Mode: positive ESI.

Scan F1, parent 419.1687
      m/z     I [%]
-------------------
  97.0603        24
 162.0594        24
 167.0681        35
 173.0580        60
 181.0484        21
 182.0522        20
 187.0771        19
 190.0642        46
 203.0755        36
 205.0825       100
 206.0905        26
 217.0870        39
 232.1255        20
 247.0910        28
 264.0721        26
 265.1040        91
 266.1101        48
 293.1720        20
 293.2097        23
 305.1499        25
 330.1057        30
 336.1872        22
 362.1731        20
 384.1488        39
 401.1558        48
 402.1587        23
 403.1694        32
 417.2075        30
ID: Composition C22H27O8+; not identified further. Eluted at 3.7 min.

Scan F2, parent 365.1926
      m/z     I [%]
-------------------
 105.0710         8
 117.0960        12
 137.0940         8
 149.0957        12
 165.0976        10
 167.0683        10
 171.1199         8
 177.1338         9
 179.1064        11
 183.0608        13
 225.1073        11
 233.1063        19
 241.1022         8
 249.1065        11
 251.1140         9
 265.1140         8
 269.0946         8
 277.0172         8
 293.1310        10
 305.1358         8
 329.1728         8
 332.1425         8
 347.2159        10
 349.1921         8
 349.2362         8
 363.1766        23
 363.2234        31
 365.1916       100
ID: Ion formula probably C20H29O6+. A better scan would help confirm this. Eluted at 3.6 min.

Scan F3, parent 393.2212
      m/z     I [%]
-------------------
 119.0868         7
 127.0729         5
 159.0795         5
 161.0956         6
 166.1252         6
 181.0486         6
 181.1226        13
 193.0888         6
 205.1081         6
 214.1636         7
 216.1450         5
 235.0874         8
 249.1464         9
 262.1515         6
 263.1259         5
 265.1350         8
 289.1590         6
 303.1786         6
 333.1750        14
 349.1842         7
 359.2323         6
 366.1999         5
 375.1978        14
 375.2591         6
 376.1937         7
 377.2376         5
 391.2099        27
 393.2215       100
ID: Ion formula probably C20H34NaO6+. A better scan would help confirm this. Eluted at 3.7 min.

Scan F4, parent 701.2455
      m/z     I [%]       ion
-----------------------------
 181.0486       100 C9H9O4+
 182.0553        11 C9H10O4+•
 199.0582        15 C9H11O5+
 325.0886        10 C15H17O8+
 343.1018        40 C15H19O9+
ID: Ion formula probably C35H41O15+. Confidence 0.81. Eluted at 3.7 min.

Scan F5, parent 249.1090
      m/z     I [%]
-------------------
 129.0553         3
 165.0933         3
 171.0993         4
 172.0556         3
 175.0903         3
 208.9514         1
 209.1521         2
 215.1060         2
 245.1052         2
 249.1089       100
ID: Ion formula probably C12H18NaO4+. A better scan would help confirm this. Eluted at 3.7 min.

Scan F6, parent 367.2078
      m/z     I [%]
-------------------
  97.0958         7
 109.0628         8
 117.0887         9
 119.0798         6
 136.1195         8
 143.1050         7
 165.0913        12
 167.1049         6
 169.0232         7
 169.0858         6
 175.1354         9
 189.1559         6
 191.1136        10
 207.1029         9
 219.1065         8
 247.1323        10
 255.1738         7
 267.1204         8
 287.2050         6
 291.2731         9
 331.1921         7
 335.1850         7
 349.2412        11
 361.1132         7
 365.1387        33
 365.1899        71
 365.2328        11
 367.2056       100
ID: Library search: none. No formula scored well. Small ions: 119.0798 C4H11N2O2+. Eluted at 3.7 min.

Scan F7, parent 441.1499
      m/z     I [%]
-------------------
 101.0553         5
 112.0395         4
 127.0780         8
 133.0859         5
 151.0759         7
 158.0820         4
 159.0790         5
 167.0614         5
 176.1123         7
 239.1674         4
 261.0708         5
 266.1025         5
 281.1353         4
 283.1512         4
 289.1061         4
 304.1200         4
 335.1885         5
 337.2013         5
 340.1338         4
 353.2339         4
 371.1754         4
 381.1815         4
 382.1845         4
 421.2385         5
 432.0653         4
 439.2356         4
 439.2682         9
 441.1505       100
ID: Ion formula probably C22H26NaO8+. A better scan would help confirm this. Eluted at 3.6 min.

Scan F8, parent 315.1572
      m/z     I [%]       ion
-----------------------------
  95.0838        14  C7H11+
  99.0788        10 C6H11O+
 105.0365        14
 107.0473       100  C7H7O+
 115.0741        12 C6H11O2+
 133.0607        43
 149.0597        48 C9H9O2+
 167.1106        16
 173.1201        11
 177.0909        41 C11H13O2+
 183.0797        11 C13H11O+
 191.1044        19 C12H15O2+
 209.0943        11 C15H13O+
 211.0737        19 C14H11O2+
 212.0728        10
 219.0858        10
 237.0812        18
 237.1008        12
 239.1398        10 C17H19O+
 253.0838        14 C16H13O3+
 262.0943        12
 263.1007        17
 277.1246        28
 278.1296        10
 295.1282        17
 295.1931        10
 296.1883        14
 297.1412        37
ID: Ion C19H23O4+, likely [M+H]+ of C19H22O4; structure open. Confidence 0.79. Eluted at 3.7 min.

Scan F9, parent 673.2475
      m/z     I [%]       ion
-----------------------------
 151.0379         4 C8H7O3+
 181.0491       100 C9H9O4+
 182.0502         9
 199.0588        11 C9H11O5+
 313.0901        11 C14H17O8+
 325.0938         6
 331.1525         9 C19H23O5+
 343.1009        24 C15H19O9+
ID: Ion formula probably C34H41O14+. Confidence 0.88. Eluted at 3.5 min.

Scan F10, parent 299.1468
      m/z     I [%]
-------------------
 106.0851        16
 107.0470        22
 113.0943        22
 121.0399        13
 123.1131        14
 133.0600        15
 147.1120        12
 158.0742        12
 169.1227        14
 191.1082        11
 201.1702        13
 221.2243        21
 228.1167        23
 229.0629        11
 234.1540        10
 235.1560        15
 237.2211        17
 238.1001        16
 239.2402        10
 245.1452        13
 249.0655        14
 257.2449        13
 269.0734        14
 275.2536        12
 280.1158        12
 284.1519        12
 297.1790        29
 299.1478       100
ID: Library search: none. No formula scored well. Precursor loses H3PO4 to 201.1702. Small ions: 106.0851 C4H12NO2+. Eluted at 3.7 min.

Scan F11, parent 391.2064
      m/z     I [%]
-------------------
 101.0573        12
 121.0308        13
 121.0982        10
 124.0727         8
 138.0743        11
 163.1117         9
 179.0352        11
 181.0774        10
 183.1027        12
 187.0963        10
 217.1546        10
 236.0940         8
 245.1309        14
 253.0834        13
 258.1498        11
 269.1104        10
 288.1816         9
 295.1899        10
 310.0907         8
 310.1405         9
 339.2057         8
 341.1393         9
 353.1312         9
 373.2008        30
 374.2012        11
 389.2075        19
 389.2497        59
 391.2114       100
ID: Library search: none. No formula scored well. Small ions: 163.1117 C11H15O+. Eluted at 3.7 min.

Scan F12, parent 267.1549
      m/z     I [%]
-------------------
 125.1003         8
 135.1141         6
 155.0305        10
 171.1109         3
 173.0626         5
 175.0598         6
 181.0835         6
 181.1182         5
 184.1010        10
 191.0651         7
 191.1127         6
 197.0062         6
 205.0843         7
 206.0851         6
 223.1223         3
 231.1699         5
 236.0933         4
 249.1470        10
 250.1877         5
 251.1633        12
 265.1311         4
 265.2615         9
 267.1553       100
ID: Ion formula probably C13H24NaO4+. A better scan would help confirm this. Eluted at 3.7 min.

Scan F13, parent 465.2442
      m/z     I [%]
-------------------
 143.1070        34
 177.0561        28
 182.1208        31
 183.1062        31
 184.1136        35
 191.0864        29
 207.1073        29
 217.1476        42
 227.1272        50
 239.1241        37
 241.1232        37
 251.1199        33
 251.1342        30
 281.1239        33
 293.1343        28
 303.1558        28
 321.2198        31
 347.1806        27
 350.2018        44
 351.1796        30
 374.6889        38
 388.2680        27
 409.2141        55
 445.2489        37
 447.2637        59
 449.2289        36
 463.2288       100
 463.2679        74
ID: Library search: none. No formula scored well. Eluted at 3.7 min.

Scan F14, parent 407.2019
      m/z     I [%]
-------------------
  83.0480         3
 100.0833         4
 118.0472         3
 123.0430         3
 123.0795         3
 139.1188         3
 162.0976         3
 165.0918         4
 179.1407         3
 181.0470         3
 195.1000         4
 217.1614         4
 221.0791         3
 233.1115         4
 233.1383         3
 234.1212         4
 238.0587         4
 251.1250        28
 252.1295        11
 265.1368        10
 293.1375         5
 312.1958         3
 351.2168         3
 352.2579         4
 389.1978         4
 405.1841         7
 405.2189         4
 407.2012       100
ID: Ion formula probably C22H31O7+. A better scan would help confirm this. Eluted at 3.7 min.

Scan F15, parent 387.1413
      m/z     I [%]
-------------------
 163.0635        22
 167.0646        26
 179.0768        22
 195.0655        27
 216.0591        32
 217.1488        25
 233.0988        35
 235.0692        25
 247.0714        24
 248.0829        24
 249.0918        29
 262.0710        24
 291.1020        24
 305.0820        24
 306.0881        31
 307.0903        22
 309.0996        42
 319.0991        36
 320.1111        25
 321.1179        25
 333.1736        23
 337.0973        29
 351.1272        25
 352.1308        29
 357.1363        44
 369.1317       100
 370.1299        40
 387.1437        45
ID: Ion formula probably C21H23O7+. A better scan would help confirm this. Eluted at 3.7 min.

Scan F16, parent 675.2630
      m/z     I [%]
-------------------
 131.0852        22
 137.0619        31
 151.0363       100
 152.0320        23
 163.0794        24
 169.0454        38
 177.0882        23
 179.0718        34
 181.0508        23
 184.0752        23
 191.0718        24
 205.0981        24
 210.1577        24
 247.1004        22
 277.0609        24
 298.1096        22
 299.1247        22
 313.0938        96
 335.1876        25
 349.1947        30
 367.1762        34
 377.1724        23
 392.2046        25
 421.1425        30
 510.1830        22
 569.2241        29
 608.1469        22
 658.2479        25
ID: Composition C34H43O14+; not identified further. A better scan would help confirm this. Eluted at 3.5 min.

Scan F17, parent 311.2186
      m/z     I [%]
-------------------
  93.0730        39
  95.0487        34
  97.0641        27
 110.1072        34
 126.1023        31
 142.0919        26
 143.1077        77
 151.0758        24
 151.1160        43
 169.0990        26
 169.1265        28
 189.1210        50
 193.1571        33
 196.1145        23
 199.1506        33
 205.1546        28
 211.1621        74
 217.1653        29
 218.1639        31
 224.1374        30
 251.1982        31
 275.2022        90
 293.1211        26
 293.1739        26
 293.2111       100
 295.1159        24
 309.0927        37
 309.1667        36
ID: Composition C18H31O4+; not identified further. A better scan would help confirm this. Some main peaks are unassigned, so the spectrum may be mixed. Eluted at 3.7 min.

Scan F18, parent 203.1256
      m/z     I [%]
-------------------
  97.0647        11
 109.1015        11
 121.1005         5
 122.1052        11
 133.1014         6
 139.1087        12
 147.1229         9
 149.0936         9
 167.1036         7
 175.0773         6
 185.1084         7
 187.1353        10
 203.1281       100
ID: Composition C10H19O4+; not identified further. A better scan would help confirm this. Eluted at 3.5 min.

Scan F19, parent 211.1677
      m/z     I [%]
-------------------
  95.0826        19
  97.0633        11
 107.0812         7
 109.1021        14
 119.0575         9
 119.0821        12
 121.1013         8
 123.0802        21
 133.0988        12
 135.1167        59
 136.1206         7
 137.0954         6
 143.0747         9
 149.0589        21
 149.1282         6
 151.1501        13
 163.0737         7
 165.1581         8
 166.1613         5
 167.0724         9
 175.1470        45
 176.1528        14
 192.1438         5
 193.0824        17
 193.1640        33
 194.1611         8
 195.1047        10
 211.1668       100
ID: Composition C13H23O2+; not identified further. Eluted at 3.6 min.

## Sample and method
Species: Homo sapiens
MS platform: maXis
Preparation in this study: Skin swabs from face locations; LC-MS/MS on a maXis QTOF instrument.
Treatment: Colgate facial cleanser
Material: facial skin swab
Time: day 1, 0 hours after first use
Data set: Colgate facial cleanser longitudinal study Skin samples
